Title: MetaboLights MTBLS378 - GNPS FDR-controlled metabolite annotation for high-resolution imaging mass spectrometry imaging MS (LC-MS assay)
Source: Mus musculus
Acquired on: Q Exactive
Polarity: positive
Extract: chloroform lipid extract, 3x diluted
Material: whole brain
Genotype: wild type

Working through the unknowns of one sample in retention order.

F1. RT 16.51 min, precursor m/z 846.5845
184.0734 999
661.6104 447 C43H81O4+
599.5009 217 C39H67O4+
76.0763 185 C3H10NO+
313.2746 49
668.0089 46
185.0773 41
515.8047 35
75.0135 30
Interpretation: Ion C45H85NO11P+, likely [M+H]+ of C45H84NO11P; structure open. Estimated probability 0.72.

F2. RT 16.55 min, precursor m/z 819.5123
195.0031 999 C3H9NaO6P+
647.5030 345 C43H67O4+
819.5133 276 C44H77NaO10P+ precursor
184.0733 232
634.5873 165
639.6154 77
625.5177 75
760.4313 55
621.5961 42
220.9989 36
239.0958 21
Interpretation: Best ion formula, uncertain: C44H77NaO10P+. Estimated probability 0.52.

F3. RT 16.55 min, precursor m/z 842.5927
625.5196 999 C41H69O4+
184.0735 956
339.2894 296 C21H39O3+
599.5052 238
657.5722 83
203.1800 69 C15H23+
313.2755 63
361.2726 39
264.2690 25
644.6026 22
Interpretation: Tentatively the lipid PC 38:4;O2 (C46H84NO10P, [M+H]+). A better scan would help confirm this. Estimated probability 0.53.

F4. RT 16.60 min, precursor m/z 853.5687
623.5037 999
116.0709 224 C5H10NO2+
670.4885 195
794.4806 129
184.0735 65
86.0972 52 C5H12N+
88.0400 43 C3H6NO2+
313.2729 30
119.0814 26
146.9822 24
576.5079 21
669.4855 20
Interpretation: Best ion formula, uncertain: C46H82N2O10P+. Another ion of the same compound would help confirm this. Estimated probability 0.65.

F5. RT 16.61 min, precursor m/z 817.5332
184.0734 999
628.5294 450 C40H70NO4+
626.5187 140
676.5176 115 C41H73O5P+•
632.5665 97
637.5952 89
627.5254 74
674.5099 68 C37H73NO7P+
340.2927 42
341.2963 38
185.0754 33
600.5090 26
641.9173 22
575.5018 22
Interpretation: Best ion formula, uncertain: C42H78N2O11P+. Estimated probability 0.71.

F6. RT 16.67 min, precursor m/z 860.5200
675.5345 999 C45H71O4+
719.5015 954
164.0083 598 C2H8NNaO4P+
860.5201 529 C49H76NNaO8P+ precursor
817.4786 419 C47H71NaO8P+
236.0296 246 C5H12NNaO6P+
184.0734 228
600.5069 146
120.9662 106
697.5195 84 C47H69O4+
802.5367 57
737.5096 46
313.2755 42
385.2763 39
185.0782 38
145.9980 34
314.2778 33
Interpretation: Best ion formula, uncertain: C49H76NNaO8P+. Likely class: Glycerophospholipids. Another ion of the same compound would help confirm this. Estimated probability 0.81.

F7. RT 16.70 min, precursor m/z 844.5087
184.0733 999
207.9984 466 C3H8NNaO6P+
659.5951 219
659.4971 92
844.5191 87
601.5153 79 C37H70NaO4+
721.9846 36
86.0974 35
185.0767 33
361.2737 26
119.9387 23
379.2770 23
184.9975 22
362.2807 21
Interpretation: Best ion formula, uncertain: C45H76NNaO10P+. Likely class: Glycerophospholipids. Another ion of the same compound would help confirm this. Estimated probability 0.87.

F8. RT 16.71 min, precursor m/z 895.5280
283.0190 999 C6H13NaO9P+
635.5110 350 C37H73NaO4P+
895.5335 281 C46H81NaO13P+ precursor
130.0864 155
613.5186 104 C40H69O4+
623.4996 101
184.0733 50
116.1069 37
134.1178 35
327.2920 25
97.1020 24
211.1111 24
441.4213 23
707.3027 23
111.1177 23
400.7020 23
335.0784 22
459.1133 22
102.0554 21
Interpretation: Tentatively the lipid PI 37:4 (C46H81O13P, [M+Na]+). Another ion of the same compound would help confirm this. Estimated probability 0.59.

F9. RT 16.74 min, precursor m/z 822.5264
184.0734 999
546.5251 997 C36H68NO2+
639.5263 653
564.5355 594 C36H70NO3+
264.2686 499 C18H34N+
726.5889 443
534.5229 147 C35H68NO2+
548.5395 125 C36H70NO2+
638.5258 107 C38H73NO4P+
300.2904 61 C18H38NO2+
282.2805 56
637.5170 54
625.5190 46 C41H69O4+
252.2694 23
247.2420 23
496.3394 21
Interpretation: Ion C45H77NO10P+, likely [M+H]+ of C45H76NO10P; structure open. Estimated probability 0.88.

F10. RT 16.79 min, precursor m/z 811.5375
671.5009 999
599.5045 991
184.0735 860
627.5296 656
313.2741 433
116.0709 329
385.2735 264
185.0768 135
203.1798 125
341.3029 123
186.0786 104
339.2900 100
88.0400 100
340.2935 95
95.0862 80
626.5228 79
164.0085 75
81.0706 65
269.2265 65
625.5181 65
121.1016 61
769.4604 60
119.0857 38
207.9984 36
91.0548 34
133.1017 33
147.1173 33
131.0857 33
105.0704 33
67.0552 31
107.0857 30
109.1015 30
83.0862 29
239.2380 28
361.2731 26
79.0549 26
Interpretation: By mass alone: 121.1016 C9H13+, 116.0709 C5H10NO2+.

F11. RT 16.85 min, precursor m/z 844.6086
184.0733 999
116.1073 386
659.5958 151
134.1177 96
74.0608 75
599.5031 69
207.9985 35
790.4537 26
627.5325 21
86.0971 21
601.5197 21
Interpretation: By mass alone: 134.1177 C6H16NO2+, 116.1073 C6H14NO+.

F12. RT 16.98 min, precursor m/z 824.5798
184.0734 999
496.3396 365 C24H51NO7P+
824.5798 249 C46H83NO9P+ precursor
639.5337 162
104.1073 67 C5H14NO+
341.3054 37
264.2679 35
385.2747 34
353.3051 31
478.3319 31
644.5972 30
649.5162 26
Interpretation: Likely the lipid PC 38:5;O (C46H82NO9P, [M+H]+). Estimated probability 0.86.

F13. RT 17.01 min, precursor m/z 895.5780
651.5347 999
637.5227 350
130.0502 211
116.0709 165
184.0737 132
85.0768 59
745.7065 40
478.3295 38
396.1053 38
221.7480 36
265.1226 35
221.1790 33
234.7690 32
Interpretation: By mass alone: 130.0502 C5H8NO3+, 116.0709 C5H10NO2+.

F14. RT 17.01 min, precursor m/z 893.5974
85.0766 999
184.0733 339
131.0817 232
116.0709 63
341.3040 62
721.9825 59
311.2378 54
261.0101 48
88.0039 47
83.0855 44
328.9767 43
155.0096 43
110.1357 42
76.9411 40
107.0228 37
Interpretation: By mass alone: 131.0817 C5H11N2O2+, 116.0709 C5H10NO2+.

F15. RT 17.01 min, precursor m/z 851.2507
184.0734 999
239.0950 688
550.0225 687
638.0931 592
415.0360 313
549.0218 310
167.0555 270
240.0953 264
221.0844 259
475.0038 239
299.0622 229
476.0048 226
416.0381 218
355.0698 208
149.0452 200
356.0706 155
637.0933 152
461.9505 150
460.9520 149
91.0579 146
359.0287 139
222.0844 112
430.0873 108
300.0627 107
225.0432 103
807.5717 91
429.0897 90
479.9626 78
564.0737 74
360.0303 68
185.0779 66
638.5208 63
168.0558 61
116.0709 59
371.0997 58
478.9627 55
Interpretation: By mass alone: 168.0558 C10H6N3+, 149.0452 C6H5N4O+, 116.0709 C5H10NO2+.

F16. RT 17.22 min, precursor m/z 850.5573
651.5348 999 C43H71O4+
102.0554 173 C4H8NO2+
184.0733 120
341.3049 54 C21H41O3+
385.2741 27
732.5523 27
Interpretation: Tentatively CCC=CCC=CCC=CCC=CCC=CCC=CCCC(=O)OC(COC(=O)CCCCCCCCCCCCCCCCC)COP(=O)(O)OCCNCC(=O)O or a related isomer (C47H80NO10P, [M+H]+). Estimated probability 0.63.
Ranked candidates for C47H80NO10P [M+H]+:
- CCC=CCC=CCC=CCC=CCC=CCC=CCCC(=O)OC(COC(=O)CCCCCCCCCCCCCCCCC)COP(=O)(O)OCCNCC(=O)O: 63%
- not listed: 37%
